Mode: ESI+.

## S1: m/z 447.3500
strong (>30%): 119.086 [C9H11+] 133.101 [C10H13+] 309.257 135.081 [C9H11O+] 149.097 [C10H13O+]
medium (5-30%): 244.137 134.105 261.146 120.090 69.034 [C4H5O+] 95.086 [C7H11+] 355.266 337.254 107.086 [C8H11+] 412.282 161.134 [C12H17+] 109.101 [C8H13+] 255.211 [C19H27+]
What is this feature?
Ion formula probably C28H47O4+. A better scan would help confirm this. Confidence 0.68. RT 5.0 min.
Candidates for C28H46O4 [M+H]+, with the chance of each: C=C(CCC(C)C1CCC(C2CC3OC34CC(O)CCC4(C)C2=O)C1(C)CCO)C(C)C, p=0.06; CC(C)C(C)CCC(C)C1CCC(C2=CC(O)C3CC(O)CCC3(C)C2=O)C1(C)CC=O, p=0.04; not listed, p=0.90

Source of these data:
Sample origin: Homo sapiens
Mass spectrometer: Q Exactive
This injection: clinical group: healthy; material: urine; method: C18 positive ESI, Q Exactive; extract: methanol
Project: Amerindians UrbanizationGradient
Repository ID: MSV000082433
